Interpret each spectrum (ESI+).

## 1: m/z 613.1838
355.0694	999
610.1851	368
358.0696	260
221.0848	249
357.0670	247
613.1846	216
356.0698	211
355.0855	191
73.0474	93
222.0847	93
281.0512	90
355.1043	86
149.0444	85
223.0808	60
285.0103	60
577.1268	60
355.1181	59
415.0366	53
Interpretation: Reads as siloxane background ion. (p = 0.95). Elutes at 16.8 min.

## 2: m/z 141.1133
85.0767	999	C4H9N2+
98.0698	280
79.0553	261
115.0529	257
58.0644	252	C3H8N+
141.1136	205	C6H13N4+ precursor
110.0881	157
85.0930	127
83.0606	110	C4H7N2+
Interpretation: C6H13N4+; most likely C6H12N4 as [M+H]+. No structure assigned. A better scan would help confirm this. (p = 0.91). Elutes at 16.0 min.
Ranked candidates for C6H12N4 [M+H]+: 0.29 Methenamine, C1N2CN3CN1CN(C2)C3; 0.71 none of these

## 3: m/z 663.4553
663.4556	999	C42H64O4P+ precursor
607.3945	629	C38H56O4P+
551.3289	314	C34H48O4P+
495.2678	127	C30H40O4P+
611.1891	39
551.3678	37	C35H52O3P+
608.3927	33
607.4628	32
610.1831	31
439.2062	28
493.4249	28
589.5952	26
Interpretation: [M+H]+ of C42H63O4P, probably Tris(2,4-di-tert-butylphenyl)phosphate, CC(C)(C)c1ccc(OP(=O)(Oc2ccc(C(C)(C)C)cc2C(C)(C)C)Oc2ccc(C(C)(C)C)cc2C(C)(C)C)c(C(C)(C)C)c1. (p = 0.76). Elutes at 17.4 min.
Ranked candidates for C42H63O4P [M+H]+: 0.76 Tris(2,4-di-tert-butylphenyl)phosphate, CC(C)(C)c1ccc(OP(=O)(Oc2ccc(C(C)(C)C)cc2C(C)(C)C)Oc2ccc(C(C)(C)C)cc2C(C)(C)C)c(C(C)(C)C)c1; 0.24 none of these

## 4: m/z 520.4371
177.0551	999	C10H9O3+
338.3417	693	C22H44NO+
520.4359	476	C32H58NO4+ precursor
406.3310	286	C25H44NO3+
233.1177	245	C14H17O3+
57.0702	235	C4H9+
339.3452	186
407.3346	90
177.0806	85
455.3273	85
205.1229	80	C13H17O2+
406.3503	59
338.3767	56	C23H48N+
Interpretation: Ion formula C32H58NO4+; adduct and structure open. A better scan would help confirm this. (p = 0.98). Elutes at 16.4 min.

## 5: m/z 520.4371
177.0543	999	C10H9O3+
356.0693	282
358.0656	212
355.0688	180
358.0765	171
357.0705	139
233.1167	116	C14H17O3+
57.0702	108	C4H9+
221.0878	96
222.0849	77
73.0467	73
177.0808	72
149.0468	61
520.4407	56	C32H58NO4+ precursor
149.0595	51	C9H9O2+
177.0923	48
268.9774	47
99.1165	45	C7H15+
Interpretation: Best ion formula, uncertain: C32H58NO4+. (p = 0.66). Elutes at 16.8 min.
Ranked candidates for C32H54O4 [M+NH4]+: 0.38 Docosyl trans-ferulate, CCCCCCCCCCCCCCCCCCCCCCOC(=O)C=Cc1ccc(O)c(OC)c1; 0.62 none of these

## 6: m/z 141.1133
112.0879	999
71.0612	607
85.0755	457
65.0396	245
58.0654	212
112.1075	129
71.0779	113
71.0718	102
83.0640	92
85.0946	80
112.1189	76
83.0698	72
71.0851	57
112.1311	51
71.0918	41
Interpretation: Ion formula C6H13N4+; adduct and structure open. A better scan would help confirm this. Elutes at 15.8 min.

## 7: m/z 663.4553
663.4554	999	C42H64O4P+ precursor
607.3917	576	C38H56O4P+
551.3286	359	C34H48O4P+
495.2678	217	C30H40O4P+
495.2848	55
608.3964	54
355.0724	54
607.4402	53
439.2042	47	C26H32O4P+
Interpretation: [M+H]+ of C42H63O4P, probably Tris(2,4-di-tert-butylphenyl)phosphate, CC(C)(C)c1ccc(OP(=O)(Oc2ccc(C(C)(C)C)cc2C(C)(C)C)Oc2ccc(C(C)(C)C)cc2C(C)(C)C)c(C(C)(C)C)c1. (p = 0.76). Elutes at 17.5 min.
Ranked candidates for C42H63O4P [M+H]+: 0.76 Tris(2,4-di-tert-butylphenyl)phosphate, CC(C)(C)c1ccc(OP(=O)(Oc2ccc(C(C)(C)C)cc2C(C)(C)C)Oc2ccc(C(C)(C)C)cc2C(C)(C)C)c(C(C)(C)C)c1; 0.24 none of these

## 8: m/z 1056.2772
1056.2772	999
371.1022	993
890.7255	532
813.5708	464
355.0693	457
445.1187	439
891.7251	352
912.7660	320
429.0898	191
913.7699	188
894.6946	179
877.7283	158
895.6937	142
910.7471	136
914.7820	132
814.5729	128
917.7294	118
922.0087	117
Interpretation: Reads as siloxane background ion. A better scan would help confirm this. (p = 0.93). Elutes at 17.7 min.

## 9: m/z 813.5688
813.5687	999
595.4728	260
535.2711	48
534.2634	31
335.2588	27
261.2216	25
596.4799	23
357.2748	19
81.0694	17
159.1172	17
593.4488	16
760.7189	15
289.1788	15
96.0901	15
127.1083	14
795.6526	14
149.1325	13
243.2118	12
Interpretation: No confident match or formula. Elutes at 17.7 min.

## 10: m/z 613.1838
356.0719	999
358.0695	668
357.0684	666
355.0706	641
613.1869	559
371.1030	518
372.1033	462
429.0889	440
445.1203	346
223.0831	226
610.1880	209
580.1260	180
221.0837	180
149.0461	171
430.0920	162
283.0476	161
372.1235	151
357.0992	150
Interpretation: Reads as siloxane background ion. A better scan would help confirm this. (p = 0.93). Elutes at 17.0 min.

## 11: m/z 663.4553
663.4555	999	C42H64O4P+ precursor
607.3935	500	C38H56O4P+
551.3293	244	C34H48O4P+
610.1849	106
495.2698	89
439.2067	55
607.4389	53
551.3729	31
612.1867	29
429.0879	27
355.0713	26
652.6553	26
611.1857	25
613.1783	23
608.3964	23
Interpretation: Tentatively Tris(2,4-di-tert-butylphenyl)phosphate, CC(C)(C)c1ccc(OP(=O)(Oc2ccc(C(C)(C)C)cc2C(C)(C)C)Oc2ccc(C(C)(C)C)cc2C(C)(C)C)c(C(C)(C)C)c1 or a related isomer (C42H63O4P, [M+H]+). A better scan would help confirm this. (p = 0.61). Elutes at 17.2 min.
Ranked candidates for C42H63O4P [M+H]+: 0.39 Tris(2,4-di-tert-butylphenyl)phosphate, CC(C)(C)c1ccc(OP(=O)(Oc2ccc(C(C)(C)C)cc2C(C)(C)C)Oc2ccc(C(C)(C)C)cc2C(C)(C)C)c(C(C)(C)C)c1; 0.03 tris(2,5-ditert-butylphenyl) phosphate, CC(C)(C)c1ccc(C(C)(C)C)c(OP(=O)(Oc2cc(C(C)(C)C)ccc2C(C)(C)C)Oc2cc(C(C)(C)C)ccc2C(C)(C)C)c1; 0.58 none of these

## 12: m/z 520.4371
177.0554	999	C10H9O3+
338.3429	270	C22H44NO+
520.4348	258	C32H58NO4+ precursor
57.0701	224	C4H9+
406.3291	206	C25H44NO3+
121.0512	114
371.1028	100
339.3469	95
177.0823	86
371.1142	84
149.0208	78
Interpretation: Ion formula C32H58NO4+; adduct and structure open. A better scan would help confirm this. (p = 0.98). Elutes at 16.3 min.

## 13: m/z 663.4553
663.4550	999	C42H64O4P+ precursor
607.3935	801	C38H56O4P+
551.3293	291	C34H48O4P+
495.2669	129	C30H40O4P+
607.4387	77
607.4578	40
650.6422	35
610.1826	33
439.2061	31
551.3720	26
Interpretation: [M+H]+ of C42H63O4P, probably Tris(2,4-di-tert-butylphenyl)phosphate, CC(C)(C)c1ccc(OP(=O)(Oc2ccc(C(C)(C)C)cc2C(C)(C)C)Oc2ccc(C(C)(C)C)cc2C(C)(C)C)c(C(C)(C)C)c1. (p = 0.76). Elutes at 17.4 min.
Ranked candidates for C42H63O4P [M+H]+: 0.76 Tris(2,4-di-tert-butylphenyl)phosphate, CC(C)(C)c1ccc(OP(=O)(Oc2ccc(C(C)(C)C)cc2C(C)(C)C)Oc2ccc(C(C)(C)C)cc2C(C)(C)C)c(C(C)(C)C)c1; 0.24 none of these

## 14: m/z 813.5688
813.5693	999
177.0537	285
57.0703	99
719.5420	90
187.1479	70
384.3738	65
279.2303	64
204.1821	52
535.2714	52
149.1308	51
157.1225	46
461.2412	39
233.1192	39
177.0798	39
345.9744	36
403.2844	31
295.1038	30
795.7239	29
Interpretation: Not annotated. Elutes at 16.2 min.

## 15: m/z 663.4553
663.4553	999	C42H64O4P+ precursor
607.3927	811	C38H56O4P+
551.3307	418	C34H48O4P+
355.0691	361
495.2665	197	C30H40O4P+
610.1823	180
607.4358	79
439.2051	53	C26H32O4P+
400.9844	50
608.3952	42
281.0539	35
495.2930	34
610.2165	30
355.1031	27
117.0908	22
221.0876	22
355.1189	21
149.0462	21
Interpretation: C42H64O4P+; most likely C42H63O4P as [M+H]+. No structure assigned. (p = 0.89). Elutes at 17.2 min.
Ranked candidates for C42H63O4P [M+H]+: 0.43 Tris(2,4-di-tert-butylphenyl)phosphate, CC(C)(C)c1ccc(OP(=O)(Oc2ccc(C(C)(C)C)cc2C(C)(C)C)Oc2ccc(C(C)(C)C)cc2C(C)(C)C)c(C(C)(C)C)c1; 0.03 CC(C)(C)c1cc(OP(=O)(Oc2ccc(C(C)(C)C)cc2C(C)(C)C)Oc2ccc(C(C)(C)C)cc2C(C)(C)C)cc(C(C)(C)C)c1; 0.54 none of these

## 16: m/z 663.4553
663.4553	999	C42H64O4P+ precursor
607.3929	885	C38H56O4P+
551.3284	469	C34H48O4P+
371.1018	445
445.1206	311
429.0877	210
495.2690	184
355.0708	163
610.1810	63
607.4586	52
551.3714	51
519.1402	50
297.0836	46
439.2020	44	C26H32O4P+
371.1342	41
577.1255	33
223.0661	33
281.0521	32
Interpretation: C42H64O4P+; most likely C42H63O4P as [M+H]+. No structure assigned. Class: Organic phosphoric acids and derivatives. (p = 0.82). Elutes at 17.1 min.
Ranked candidates for C42H63O4P [M+H]+: 0.17 Tris(2,4-di-tert-butylphenyl)phosphate, CC(C)(C)c1ccc(OP(=O)(Oc2ccc(C(C)(C)C)cc2C(C)(C)C)Oc2ccc(C(C)(C)C)cc2C(C)(C)C)c(C(C)(C)C)c1; 0.03 tris(3,4-ditert-butylphenyl) phosphate, CC(C)(C)c1ccc(OP(=O)(Oc2ccc(C(C)(C)C)c(C(C)(C)C)c2)Oc2ccc(C(C)(C)C)c(C(C)(C)C)c2)cc1C(C)(C)C; 0.80 none of these

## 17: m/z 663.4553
663.4553	999	C42H64O4P+ precursor
607.3934	632	C38H56O4P+
551.3307	225	C34H48O4P+
495.2652	177	C30H40O4P+
610.1861	54
439.2064	39
650.6371	36
608.3955	33
338.3413	24
611.1831	22
Interpretation: [M+H]+ of C42H63O4P, probably Tris(2,4-di-tert-butylphenyl)phosphate, CC(C)(C)c1ccc(OP(=O)(Oc2ccc(C(C)(C)C)cc2C(C)(C)C)Oc2ccc(C(C)(C)C)cc2C(C)(C)C)c(C(C)(C)C)c1. (p = 0.76). Elutes at 17.3 min.
Ranked candidates for C42H63O4P [M+H]+: 0.76 Tris(2,4-di-tert-butylphenyl)phosphate, CC(C)(C)c1ccc(OP(=O)(Oc2ccc(C(C)(C)C)cc2C(C)(C)C)Oc2ccc(C(C)(C)C)cc2C(C)(C)C)c(C(C)(C)C)c1; 0.24 none of these

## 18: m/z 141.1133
58.0655	999	C3H8N+
141.1146	487	C6H13N4+ precursor
85.0760	246	C4H9N2+
58.0719	180
121.0395	114
85.0835	98
51.9694	82
Interpretation: [M+H]+ of C6H12N4; best candidate, uncertain: Methenamine, C1N2CN3CN1CN(C2)C3. (p = 0.50). Elutes at 15.9 min.
Ranked candidates: 0.50 Methenamine, C1N2CN3CN1CN(C2)C3 as [M+H]+; 0.04 7-methyl-3,5,7-triaza-1-azoniabicyclo[3.3.1]non-1-ene, CN1CN2CNC=[N+](C1)C2 as [M+H]+; 0.46 none of these

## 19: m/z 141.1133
98.0710	999	C4H8N3+
141.1138	818	C6H13N4+ precursor
67.0489	484
85.0755	275	C4H9N2+
71.0600	221	C3H7N2+
121.1026	100
98.0980	62
Interpretation: [M+H]+ of C6H12N4; best candidate, uncertain: Methenamine, C1N2CN3CN1CN(C2)C3. (p = 0.56). Elutes at 16.2 min.
Ranked candidates for C6H12N4 [M+H]+: 0.56 Methenamine, C1N2CN3CN1CN(C2)C3; 0.44 none of these

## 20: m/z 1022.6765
1022.6740	999	C52H92N7O13+ precursor
685.4491	137
890.7192	135
595.4755	94
873.6987	38	C49H91N7O6+•
441.2671	37
681.4829	33
451.3207	32
920.6702	32	C50H90N5O10+
227.1735	32
1004.6634	30	C52H90N7O12+
611.4720	29
231.2117	27	C17H27+
770.6214	26
890.7977	25
796.5048	24
686.4540	23
663.4798	22
Interpretation: Tentatively Surfactin, CCCCCCCCCCCC1CC(=O)NC(CCC(=O)O)C(=O)NC(CC(C)C)C(=O)NC(CC(C)C)C(=O)NC(C(C)C)C(=O)NC(CC(=O)O)C(=O)NC(CC(C)C)C(=O)NC(CC(C)C)C(=O)O1 or a related isomer (C52H91N7O13, [M+H]+). Class: Peptidomimetics. (p = 0.57). Elutes at 16.0 min.
Ranked candidates for C52H91N7O13 [M+H]+: 0.18 Surfactin B, CC(C)CCCCCCCCC1CC(=O)NC(CCC(=O)O)C(=O)NC(CC(C)C)C(=O)NC(CC(C)C)C(=O)NC(C(C)C)C(=O)NC(CC(=O)O)C(=O)NC(CC(C)C)C(=O)NC(CC(C)C)C(=O)O1; 0.11 Surfactin, CCCCCCCCCCCC1CC(=O)NC(CCC(=O)O)C(=O)NC(CC(C)C)C(=O)NC(CC(C)C)C(=O)NC(C(C)C)C(=O)NC(CC(=O)O)C(=O)NC(CC(C)C)C(=O)NC(CC(C)C)C(=O)O1; 0.71 none of these

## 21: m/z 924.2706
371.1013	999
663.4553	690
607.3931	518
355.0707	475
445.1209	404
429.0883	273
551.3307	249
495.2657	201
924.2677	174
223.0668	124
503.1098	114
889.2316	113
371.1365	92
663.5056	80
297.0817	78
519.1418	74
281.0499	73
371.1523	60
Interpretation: Reads as siloxane background ion. A better scan would help confirm this. (p = 0.93). Elutes at 17.2 min.

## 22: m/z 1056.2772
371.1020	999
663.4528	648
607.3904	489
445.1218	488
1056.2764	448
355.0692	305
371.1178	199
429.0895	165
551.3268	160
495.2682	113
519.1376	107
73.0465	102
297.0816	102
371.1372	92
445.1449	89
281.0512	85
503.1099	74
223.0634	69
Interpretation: Reads as siloxane background ion. A better scan would help confirm this. (p = 0.93). Elutes at 17.5 min.

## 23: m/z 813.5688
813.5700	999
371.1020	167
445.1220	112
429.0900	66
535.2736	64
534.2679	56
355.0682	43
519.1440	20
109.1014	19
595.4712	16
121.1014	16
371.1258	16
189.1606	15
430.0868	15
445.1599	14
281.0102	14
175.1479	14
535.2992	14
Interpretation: No annotation. Elutes at 17.6 min.

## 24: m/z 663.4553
663.4551	999	C42H64O4P+ precursor
607.3928	601	C38H56O4P+
551.3301	286	C34H48O4P+
495.2670	138	C30H40O4P+
607.4430	57
610.1839	50
439.2024	48	C26H32O4P+
551.3557	40
612.1810	37
608.3954	36
551.3726	26
Interpretation: [M+H]+ of C42H63O4P, probably Tris(2,4-di-tert-butylphenyl)phosphate, CC(C)(C)c1ccc(OP(=O)(Oc2ccc(C(C)(C)C)cc2C(C)(C)C)Oc2ccc(C(C)(C)C)cc2C(C)(C)C)c(C(C)(C)C)c1. (p = 0.76). Elutes at 17.3 min.
Ranked candidates for C42H63O4P [M+H]+: 0.76 Tris(2,4-di-tert-butylphenyl)phosphate, CC(C)(C)c1ccc(OP(=O)(Oc2ccc(C(C)(C)C)cc2C(C)(C)C)Oc2ccc(C(C)(C)C)cc2C(C)(C)C)c(C(C)(C)C)c1; 0.24 none of these

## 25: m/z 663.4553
663.4548	999	C42H64O4P+ precursor
607.3912	544	C38H56O4P+
551.3294	243	C34H48O4P+
495.2662	99	C30H40O4P+
439.2033	60	C26H32O4P+
607.4445	59
610.1818	56
371.1001	46
589.5937	39
445.1225	38
650.6467	34
Interpretation: Tentatively Tris(2,4-di-tert-butylphenyl)phosphate, CC(C)(C)c1ccc(OP(=O)(Oc2ccc(C(C)(C)C)cc2C(C)(C)C)Oc2ccc(C(C)(C)C)cc2C(C)(C)C)c(C(C)(C)C)c1 or a related isomer (C42H63O4P, [M+H]+). (p = 0.63). Elutes at 17.4 min.
Ranked candidates for C42H63O4P [M+H]+: 0.30 Tris(2,4-di-tert-butylphenyl)phosphate, CC(C)(C)c1ccc(OP(=O)(Oc2ccc(C(C)(C)C)cc2C(C)(C)C)Oc2ccc(C(C)(C)C)cc2C(C)(C)C)c(C(C)(C)C)c1; 0.06 tris(3,4-ditert-butylphenyl) phosphate, CC(C)(C)c1ccc(OP(=O)(Oc2ccc(C(C)(C)C)c(C(C)(C)C)c2)Oc2ccc(C(C)(C)C)c(C(C)(C)C)c2)cc1C(C)(C)C; 0.05 tris(3,5-ditert-butylphenyl) phosphate, CC(C)(C)c1cc(OP(=O)(Oc2cc(C(C)(C)C)cc(C(C)(C)C)c2)Oc2cc(C(C)(C)C)cc(C(C)(C)C)c2)cc(C(C)(C)C)c1; 0.05 tris(2,6-ditert-butylphenyl) phosphate, CC(C)(C)c1cccc(C(C)(C)C)c1OP(=O)(Oc1c(C(C)(C)C)cccc1C(C)(C)C)Oc1c(C(C)(C)C)cccc1C(C)(C)C; 0.04 tris(2,5-ditert-butylphenyl) phosphate, CC(C)(C)c1ccc(C(C)(C)C)c(OP(=O)(Oc2cc(C(C)(C)C)ccc2C(C)(C)C)Oc2cc(C(C)(C)C)ccc2C(C)(C)C)c1; 0.50 none of these

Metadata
Sample origin: Bacillus subtilis
Acquired on: 6545 Q-TOF LC/MS
Preparation in this study: Culture extracts analysed by LC-MS/MS on an Agilent 6545 Q-TOF.
Strain: NCIB 3610
Dataset: Bacillus subtilis 3610 TTC induction preliminary results v1
